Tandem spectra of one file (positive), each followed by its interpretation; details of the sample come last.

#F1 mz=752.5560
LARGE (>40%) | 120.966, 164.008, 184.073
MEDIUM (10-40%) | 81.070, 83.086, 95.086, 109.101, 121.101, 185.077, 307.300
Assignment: Best ion formula, uncertain: C41H80NNaO7P+. Class: Glycerophospholipids. Estimated probability 0.80. Retention 8.9 min.
Fragment ions: 81.070: C6H9+; 83.086: C6H11+; 95.086: C7H11+; 109.101: C8H13+; 121.101: C9H13+; 164.008: C2H8NNaO4P+; 307.300: C21H39O+

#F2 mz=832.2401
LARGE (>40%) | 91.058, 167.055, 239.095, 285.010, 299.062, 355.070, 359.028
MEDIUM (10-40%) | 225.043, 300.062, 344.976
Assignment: Likely siloxane background ion. Estimated probability 0.95. Retention 8.9 min.

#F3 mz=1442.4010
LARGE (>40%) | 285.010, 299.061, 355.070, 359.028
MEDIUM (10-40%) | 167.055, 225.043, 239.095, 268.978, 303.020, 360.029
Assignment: Likely siloxane background ion. Estimated probability 0.95. Retention 8.9 min.

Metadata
Organism or sample type: Mus musculus
MS platform: Q Exactive Plus
Study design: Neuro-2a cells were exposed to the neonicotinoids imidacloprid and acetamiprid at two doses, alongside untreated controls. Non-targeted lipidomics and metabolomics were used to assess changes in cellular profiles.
Run details: strain: Neuro-2a; material: cells; treatment: acetamiprid
Study: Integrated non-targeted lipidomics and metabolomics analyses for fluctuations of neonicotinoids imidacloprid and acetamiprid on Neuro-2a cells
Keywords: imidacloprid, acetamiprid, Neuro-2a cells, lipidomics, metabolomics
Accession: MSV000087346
